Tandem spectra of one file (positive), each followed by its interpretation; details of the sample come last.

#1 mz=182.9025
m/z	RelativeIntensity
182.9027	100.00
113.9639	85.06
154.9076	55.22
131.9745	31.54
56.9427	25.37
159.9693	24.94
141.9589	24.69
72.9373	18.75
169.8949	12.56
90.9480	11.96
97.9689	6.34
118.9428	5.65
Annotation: Likely inorganic or metal-containing ion. Estimated probability 0.80. tR 1.0 min.

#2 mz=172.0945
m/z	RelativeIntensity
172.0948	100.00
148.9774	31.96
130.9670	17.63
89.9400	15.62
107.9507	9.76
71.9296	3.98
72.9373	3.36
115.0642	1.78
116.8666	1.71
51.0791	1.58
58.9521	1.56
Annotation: Likely inorganic or metal-containing ion. Estimated probability 0.80. tR 1.2 min.

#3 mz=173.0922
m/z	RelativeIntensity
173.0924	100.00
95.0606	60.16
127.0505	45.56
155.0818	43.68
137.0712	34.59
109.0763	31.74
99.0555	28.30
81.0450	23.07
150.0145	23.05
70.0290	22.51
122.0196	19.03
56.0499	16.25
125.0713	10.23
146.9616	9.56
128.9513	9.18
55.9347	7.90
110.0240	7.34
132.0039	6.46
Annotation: Tentatively 4-(1H-imidazol-5-yl)butane-1,2,3-triol, OCC(O)C(O)Cc1cnc[nH]1 (C7H12N2O3, [M+H]+). Estimated probability 0.70. tR 1.3 min.
Possible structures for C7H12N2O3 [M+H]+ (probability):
  4-(1H-imidazol-5-yl)butane-1,2,3-triol, OCC(O)C(O)Cc1cnc[nH]1: 0.70
  1-(2-methyl-1H-imidazol-5-yl)propane-1,2,3-triol, Cc1ncc(C(O)C(O)CO)[nH]1: 0.03
  not listed: 0.27
Fragment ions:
  173.0924: C7H13N2O3+ (precursor)
  155.0818: C7H11N2O2+ loss of H2O
  137.0712: C7H9N2O+ loss of 2 H2O
  127.0505: C5H7N2O2+ loss of C2H6O
  125.0713: C6H9N2O+ loss of CH4O2
  110.0240: C5H4NO2+ loss of C2H9NO
  109.0763: C6H9N2+ loss of CH2O2 + H2O
  99.0555: C4H7N2O+ loss of C3H6O2
  95.0606: C5H7N2+ loss of C2H6O3
  81.0450: C4H5N2+ loss of C3H8O3
  70.0290: C3H4NO+
  56.0499: C3H6N+

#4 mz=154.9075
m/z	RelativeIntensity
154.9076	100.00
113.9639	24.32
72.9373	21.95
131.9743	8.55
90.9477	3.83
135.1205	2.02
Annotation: Likely inorganic or metal-containing ion. Estimated probability 0.80. tR 1.1 min.

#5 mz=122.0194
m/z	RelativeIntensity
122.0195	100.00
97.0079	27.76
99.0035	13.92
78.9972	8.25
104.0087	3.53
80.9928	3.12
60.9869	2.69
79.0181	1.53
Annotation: Mass differences fit H2O to 104.0087. Formula: undetermined. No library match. tR 1.1 min.

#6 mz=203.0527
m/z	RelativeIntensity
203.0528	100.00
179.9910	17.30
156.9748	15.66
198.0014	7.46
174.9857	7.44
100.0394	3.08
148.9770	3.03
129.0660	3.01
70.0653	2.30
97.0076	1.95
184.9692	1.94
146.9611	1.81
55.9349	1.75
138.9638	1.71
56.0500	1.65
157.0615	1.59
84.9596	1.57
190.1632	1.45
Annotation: Low-mass fragments fit 157.0615 C6H9N2O3+, 129.0660 C5H9N2O2+, 100.0394 C4H6NO2+, 56.0500 C3H6N+. Formula: undetermined. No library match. tR 1.4 min.

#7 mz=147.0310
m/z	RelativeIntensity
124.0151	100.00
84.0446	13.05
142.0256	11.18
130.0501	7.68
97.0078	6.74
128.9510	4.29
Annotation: Low-mass fragments fit 84.0446 C4H6NO+. Formula: undetermined. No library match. tR 1.3 min.

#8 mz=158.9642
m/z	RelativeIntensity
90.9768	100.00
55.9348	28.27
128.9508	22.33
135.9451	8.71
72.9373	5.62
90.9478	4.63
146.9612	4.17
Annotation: Likely inorganic or metal-containing ion. Estimated probability 0.80. tR 1.2 min.

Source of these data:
Organism: Camellia sinensis
Instrument: Thermo Q-Exactive Focus
Run details: material: dark tea leaves
Project: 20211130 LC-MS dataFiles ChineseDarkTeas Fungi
